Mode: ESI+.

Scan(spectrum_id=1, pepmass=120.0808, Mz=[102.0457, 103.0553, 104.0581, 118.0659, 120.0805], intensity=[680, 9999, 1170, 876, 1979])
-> Precursor loses NH3 to 103.0553. Composition C8H10N+; not identified further. A better scan would help confirm this. Retention 151 s.

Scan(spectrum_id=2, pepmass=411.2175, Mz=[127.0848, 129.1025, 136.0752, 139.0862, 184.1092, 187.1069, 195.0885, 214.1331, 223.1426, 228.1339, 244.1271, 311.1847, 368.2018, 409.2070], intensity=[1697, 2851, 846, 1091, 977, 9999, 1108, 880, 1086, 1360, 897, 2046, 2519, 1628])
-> Fragments with one fitting formula: 139.0862 C7H11N2O+, 136.0752 C8H10NO+, 129.1025 C6H13N2O+. Retention 133 s.

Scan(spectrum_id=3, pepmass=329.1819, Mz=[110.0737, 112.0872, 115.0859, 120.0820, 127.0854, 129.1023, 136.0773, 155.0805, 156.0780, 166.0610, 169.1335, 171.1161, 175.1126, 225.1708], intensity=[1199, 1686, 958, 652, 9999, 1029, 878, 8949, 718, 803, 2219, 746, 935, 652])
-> Peaks explained: 169.1335 C9H17N2O+, 155.0805 C7H11N2O2+, 129.1023 C6H13N2O+, 127.0854 C6H11N2O+, 115.0859 C5H11N2O+, 112.0872 C5H10N3+. C14H25N4O5+; most likely C14H24N4O5 as [M+H]+. No structure assigned. Class: Polypeptides. Confidence 0.89. Retention 109 s.
Structure candidates for C14H24N4O5 [M+H]+, most likely first: CC(C)C(NC(=O)C1CCCN1C(=O)CN)C(=O)NCC(=O)O (in silico), p=0.17 | something else, p=0.83

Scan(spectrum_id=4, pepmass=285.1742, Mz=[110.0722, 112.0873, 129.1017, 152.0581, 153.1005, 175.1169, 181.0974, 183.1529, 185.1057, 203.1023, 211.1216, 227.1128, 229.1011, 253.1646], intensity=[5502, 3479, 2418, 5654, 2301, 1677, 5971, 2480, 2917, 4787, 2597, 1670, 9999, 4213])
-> No annotation. Retention 120 s.

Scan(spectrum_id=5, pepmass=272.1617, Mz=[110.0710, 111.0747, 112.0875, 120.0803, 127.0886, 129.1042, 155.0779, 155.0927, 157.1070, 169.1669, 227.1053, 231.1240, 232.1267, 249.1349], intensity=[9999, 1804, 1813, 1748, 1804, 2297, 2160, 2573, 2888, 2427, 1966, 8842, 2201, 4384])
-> Tentative composition C12H22N3O4+. A better scan would help confirm this. Much of the strong signal is not assigned to this ion. Retention 120 s.

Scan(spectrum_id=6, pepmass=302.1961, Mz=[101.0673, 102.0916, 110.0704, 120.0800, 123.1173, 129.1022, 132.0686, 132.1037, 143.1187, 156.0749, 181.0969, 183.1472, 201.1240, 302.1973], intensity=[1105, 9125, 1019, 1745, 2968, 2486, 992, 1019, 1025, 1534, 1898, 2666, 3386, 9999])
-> Fragments with one fitting formula: 129.1022 C6H13N2O+, 110.0704 C5H8N3+, 102.0916 C5H12NO+. Retention 167 s.

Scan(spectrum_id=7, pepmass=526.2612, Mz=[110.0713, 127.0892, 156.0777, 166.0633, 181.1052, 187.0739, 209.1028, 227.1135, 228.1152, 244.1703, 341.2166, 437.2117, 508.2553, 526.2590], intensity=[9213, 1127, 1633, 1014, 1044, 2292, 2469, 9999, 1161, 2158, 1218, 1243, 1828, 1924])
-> [M+H]+ of C22H35N7O8; a weak lead is CC(C)CC(NC(=O)CNC(=O)C(N)CCC(=O)O)C(=O)NC(Cc1cnc[nH]1)C(=O)NC(C)C(=O)O or something close to it. Confidence 0.52. Retention 156 s.
Structure candidates for C22H35N7O8 [M+H]+, most likely first: CC(C)CC(NC(=O)CNC(=O)C(N)CCC(=O)O)C(=O)NC(Cc1cnc[nH]1)C(=O)NC(C)C(=O)O, p=0.24 | CCC(C)C(NC(=O)CNC(=O)C(N)CCC(=O)O)C(=O)NC(Cc1cnc[nH]1)C(=O)NC(C)C(=O)O (in silico), p=0.03 | something else, p=0.73

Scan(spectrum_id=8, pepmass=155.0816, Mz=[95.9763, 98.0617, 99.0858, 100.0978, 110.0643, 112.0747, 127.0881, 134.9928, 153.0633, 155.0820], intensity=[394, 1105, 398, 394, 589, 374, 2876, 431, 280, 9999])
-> Precursor loses HNCO to 112.0747. Composition C7H11N2O2+; not identified further. A better scan would help confirm this. Retention 124 s.

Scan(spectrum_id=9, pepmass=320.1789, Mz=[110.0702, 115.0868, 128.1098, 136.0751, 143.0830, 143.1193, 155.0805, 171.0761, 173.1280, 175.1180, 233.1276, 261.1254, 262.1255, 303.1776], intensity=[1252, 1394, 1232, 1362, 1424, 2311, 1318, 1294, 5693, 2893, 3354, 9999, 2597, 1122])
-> Fragments with one fitting formula: 115.0868 C5H11N2O+. Retention 114 s.

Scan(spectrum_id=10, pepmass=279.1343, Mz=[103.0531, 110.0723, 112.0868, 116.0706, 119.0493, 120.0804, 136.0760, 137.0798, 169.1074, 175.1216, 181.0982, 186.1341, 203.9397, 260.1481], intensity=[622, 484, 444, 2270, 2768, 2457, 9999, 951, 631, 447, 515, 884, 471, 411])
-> [M+H]+ of C14H18N2O4; a weak lead is tyrosyl-proline, NC(Cc1ccc(O)cc1)C(=O)N1CCCC1C(=O)O or something close to it. Confidence 0.51. Retention 175 s.
Structure candidates for C14H18N2O4 [M+H]+, most likely first: tyrosyl-proline, NC(Cc1ccc(O)cc1)C(=O)N1CCCC1C(=O)O, p=0.51 | something else, p=0.49

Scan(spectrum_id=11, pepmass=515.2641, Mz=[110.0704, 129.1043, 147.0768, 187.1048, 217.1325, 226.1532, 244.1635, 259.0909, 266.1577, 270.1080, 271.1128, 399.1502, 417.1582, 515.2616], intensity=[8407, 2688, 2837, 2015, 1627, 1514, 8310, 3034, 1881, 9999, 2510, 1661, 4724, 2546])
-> Fragments with one fitting formula: 110.0704 C5H8N3+. Retention 161 s.

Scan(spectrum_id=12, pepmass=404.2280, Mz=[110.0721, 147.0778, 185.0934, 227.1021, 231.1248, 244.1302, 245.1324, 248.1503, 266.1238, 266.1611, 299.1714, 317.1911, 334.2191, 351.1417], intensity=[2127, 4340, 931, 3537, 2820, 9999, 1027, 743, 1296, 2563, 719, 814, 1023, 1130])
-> Unknown. Retention 117 s.

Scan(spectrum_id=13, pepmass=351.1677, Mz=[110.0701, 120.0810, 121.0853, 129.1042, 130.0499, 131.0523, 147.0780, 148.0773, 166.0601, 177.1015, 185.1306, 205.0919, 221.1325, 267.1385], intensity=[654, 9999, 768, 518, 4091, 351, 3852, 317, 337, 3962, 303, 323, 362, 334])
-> Fragments: 177.1015 C10H13N2O+, 130.0499 C5H8NO3+, 120.0810 C8H10N+, 110.0701 C5H8N3+. [M+H]+ of C16H22N4O5; a weak lead is Gly-Phe-Gln, NCC(=O)NC(Cc1ccccc1)C(=O)NC(CCC(N)=O)C(=O)O or something close to it. Confidence 0.67. Retention 160 s.
Structure candidates for C16H22N4O5 [M+H]+, most likely first: Gly-Phe-Gln, NCC(=O)NC(Cc1ccccc1)C(=O)NC(CCC(N)=O)C(=O)O, p=0.67 | something else, p=0.33

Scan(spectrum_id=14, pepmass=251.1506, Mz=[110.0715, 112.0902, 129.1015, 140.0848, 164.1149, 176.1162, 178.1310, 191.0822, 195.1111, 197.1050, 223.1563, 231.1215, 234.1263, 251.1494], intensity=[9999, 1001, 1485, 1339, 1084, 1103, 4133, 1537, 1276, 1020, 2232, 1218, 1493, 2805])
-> Precursor loses CO to 223.1563. Tentative composition C12H19N4O2+. Retention 136 s.

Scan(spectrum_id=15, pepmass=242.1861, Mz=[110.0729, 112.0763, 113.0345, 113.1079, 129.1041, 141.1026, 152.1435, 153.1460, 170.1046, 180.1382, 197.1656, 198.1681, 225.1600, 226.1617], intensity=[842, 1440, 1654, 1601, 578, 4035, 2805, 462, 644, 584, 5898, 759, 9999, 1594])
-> Precursor loses NH3 to 225.1600. Composition C12H24N3O2+; not identified further. A better scan would help confirm this. Confidence 0.94. Retention 138 s.
Structure candidates for C12H23N3O2 [M+H]+, most likely first: 3-(4-aminobutyl)-6-(2-methylpropyl)piperazine-2,5-dione, CC(C)CC1NC(=O)C(CCCCN)NC1=O, p=0.33 | 3-(4-aminobutyl)-6-[(2S)-butan-2-yl]piperazine-2,5-dione, CCC(C)C1NC(=O)C(CCCCN)NC1=O (in silico), p=0.08 | something else, p=0.59

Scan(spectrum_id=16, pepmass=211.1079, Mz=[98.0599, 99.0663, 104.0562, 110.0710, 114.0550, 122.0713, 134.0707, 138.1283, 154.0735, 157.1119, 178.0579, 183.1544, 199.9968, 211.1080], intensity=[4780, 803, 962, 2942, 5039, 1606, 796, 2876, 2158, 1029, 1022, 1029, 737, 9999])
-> Tentative composition C10H15N2O3+. A better scan would help confirm this. Retention 168 s.

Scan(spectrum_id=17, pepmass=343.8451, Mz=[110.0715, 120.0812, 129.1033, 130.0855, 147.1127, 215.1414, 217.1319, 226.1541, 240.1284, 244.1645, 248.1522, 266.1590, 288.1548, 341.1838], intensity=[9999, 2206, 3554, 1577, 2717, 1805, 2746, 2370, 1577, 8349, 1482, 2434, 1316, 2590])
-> Fragments with one fitting formula: 120.0812 C8H10N+. Retention 157 s.

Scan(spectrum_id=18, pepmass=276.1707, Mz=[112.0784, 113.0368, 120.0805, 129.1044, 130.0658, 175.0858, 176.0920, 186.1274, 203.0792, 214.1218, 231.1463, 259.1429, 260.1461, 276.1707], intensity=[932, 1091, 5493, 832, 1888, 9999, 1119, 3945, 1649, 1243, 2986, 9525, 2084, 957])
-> Precursor loses NH3 to 259.1429. Fragments with one fitting formula: 120.0805 C8H10N+. Ranked ion formulas (unconfirmed): C15H22N3O2+, score 0.94. The first would be C15H21N3O2 as [M+H]+. Retention 157 s.

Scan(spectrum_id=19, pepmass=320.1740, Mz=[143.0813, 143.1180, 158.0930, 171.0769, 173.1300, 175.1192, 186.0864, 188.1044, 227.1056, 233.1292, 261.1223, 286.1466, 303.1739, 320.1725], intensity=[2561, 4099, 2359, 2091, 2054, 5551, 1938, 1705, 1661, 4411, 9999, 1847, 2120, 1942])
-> Fragments with one fitting formula: 143.1180 C7H15N2O+, 143.0813 C6H11N2O2+. Retention 110 s.

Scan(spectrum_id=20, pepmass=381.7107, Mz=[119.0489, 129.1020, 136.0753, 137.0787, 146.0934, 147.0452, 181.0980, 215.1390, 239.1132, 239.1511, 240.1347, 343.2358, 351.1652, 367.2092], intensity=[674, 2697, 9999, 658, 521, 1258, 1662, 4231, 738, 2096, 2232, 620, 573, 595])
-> Fragments with one fitting formula: 136.0753 C8H10NO+, 129.1020 C6H13N2O+. Retention 143 s.

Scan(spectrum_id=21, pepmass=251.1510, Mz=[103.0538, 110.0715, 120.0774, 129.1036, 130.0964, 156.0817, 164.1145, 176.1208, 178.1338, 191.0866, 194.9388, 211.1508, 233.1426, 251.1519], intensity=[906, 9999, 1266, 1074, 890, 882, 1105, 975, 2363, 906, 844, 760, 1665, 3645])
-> C12H19N4O2+; most likely C12H18N4O2 as [M+H]+. No structure assigned. A better scan would help confirm this. Confidence 0.71. Retention 138 s.

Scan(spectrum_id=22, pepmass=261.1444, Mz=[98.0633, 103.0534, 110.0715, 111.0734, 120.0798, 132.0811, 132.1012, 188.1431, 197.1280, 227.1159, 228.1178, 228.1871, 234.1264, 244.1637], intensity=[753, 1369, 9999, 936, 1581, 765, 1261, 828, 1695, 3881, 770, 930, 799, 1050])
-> Precursor loses CH2O2 + H2O to 197.1280, C5H7NO3 to 132.1012. C11H21N2O5+; most likely C11H20N2O5 as [M+H]+. No structure assigned. Class: Carboxylic acids and derivatives. A better scan would help confirm this. Confidence 0.78. Retention 164 s.

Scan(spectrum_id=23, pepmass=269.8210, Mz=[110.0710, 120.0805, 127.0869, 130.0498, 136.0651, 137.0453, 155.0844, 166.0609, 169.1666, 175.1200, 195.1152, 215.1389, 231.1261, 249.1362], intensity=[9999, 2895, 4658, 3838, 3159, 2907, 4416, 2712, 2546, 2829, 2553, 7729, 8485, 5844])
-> No annotation. Retention 116 s.

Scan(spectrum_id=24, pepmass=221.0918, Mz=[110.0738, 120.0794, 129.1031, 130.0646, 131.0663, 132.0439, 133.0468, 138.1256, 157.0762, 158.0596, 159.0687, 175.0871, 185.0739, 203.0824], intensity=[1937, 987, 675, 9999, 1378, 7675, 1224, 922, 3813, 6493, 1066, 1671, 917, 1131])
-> Precursor loses CH2O2 to 175.0871, CH2O2 + H2O to 157.0762. Tentatively Oxindolylalanine, NC(CC1C(=O)Nc2ccccc21)C(=O)O (C11H12N2O3, [M+H]+). A better scan would help confirm this. Confidence 0.51. Retention 121 s.
Structure candidates for C11H12N2O3 [M+H]+, most likely first: Oxindolylalanine, NC(CC1C(=O)Nc2ccccc21)C(=O)O, p=0.51 | 2-amino-3-(3-hydroxyindol-3-yl)propanoic acid, NC(CC1(O)C=Nc2ccccc21)C(=O)O, p=0.03 | something else, p=0.46

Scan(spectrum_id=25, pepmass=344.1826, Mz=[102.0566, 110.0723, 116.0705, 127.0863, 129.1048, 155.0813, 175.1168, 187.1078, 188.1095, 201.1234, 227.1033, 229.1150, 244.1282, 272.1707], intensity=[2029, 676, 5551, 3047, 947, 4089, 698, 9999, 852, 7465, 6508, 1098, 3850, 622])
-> Tentative composition C15H26N3O6+. Confidence 0.87. Retention 125 s.

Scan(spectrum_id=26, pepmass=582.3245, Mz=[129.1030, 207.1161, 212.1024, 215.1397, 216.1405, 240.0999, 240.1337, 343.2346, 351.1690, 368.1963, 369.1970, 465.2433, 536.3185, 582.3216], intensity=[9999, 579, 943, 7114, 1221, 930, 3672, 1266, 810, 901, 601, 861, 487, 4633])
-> C26H44N7O8+; most likely C26H43N7O8 as [M+H]+. No structure assigned. Retention 174 s.

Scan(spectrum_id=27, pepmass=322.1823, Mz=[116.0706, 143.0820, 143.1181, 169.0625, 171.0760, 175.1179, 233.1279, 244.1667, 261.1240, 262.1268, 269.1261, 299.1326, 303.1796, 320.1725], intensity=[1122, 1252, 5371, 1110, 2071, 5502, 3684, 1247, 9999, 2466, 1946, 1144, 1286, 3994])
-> Fragments with one fitting formula: 116.0706 C5H10NO2+. Retention 110 s.

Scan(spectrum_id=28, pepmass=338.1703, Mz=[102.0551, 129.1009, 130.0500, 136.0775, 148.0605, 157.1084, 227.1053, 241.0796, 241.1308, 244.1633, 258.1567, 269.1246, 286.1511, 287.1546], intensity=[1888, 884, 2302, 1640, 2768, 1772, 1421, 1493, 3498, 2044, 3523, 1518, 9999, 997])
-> Fragments with one fitting formula: 130.0500 C5H8NO3+, 102.0551 C4H8NO2+. Ranked ion formulas (unconfirmed): C16H24N3O5+, score 0.18. Retention 127 s.

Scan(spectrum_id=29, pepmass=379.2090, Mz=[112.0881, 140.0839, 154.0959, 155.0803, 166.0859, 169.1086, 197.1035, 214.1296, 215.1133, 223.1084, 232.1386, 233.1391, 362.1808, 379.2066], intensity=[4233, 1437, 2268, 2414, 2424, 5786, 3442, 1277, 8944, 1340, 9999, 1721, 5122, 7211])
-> Precursor loses NH3 to 362.1808. Assigned ions: 362.1808 C17H24N5O4+, 215.1133 C8H15N4O3+, 197.1035 C8H13N4O2+, 169.1086 C7H13N4O+. Composition C17H27N6O4+; not identified further. Class: Polypeptides. Confidence 1.00. Retention 132 s.

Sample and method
Acquired on: maXis
Sample metadata: method: C18 reversed phase, maXis Q-TOF, ESI positive; medium: BHI with XAD16; extract: methanol-water (4:1); run type: medium control
Title: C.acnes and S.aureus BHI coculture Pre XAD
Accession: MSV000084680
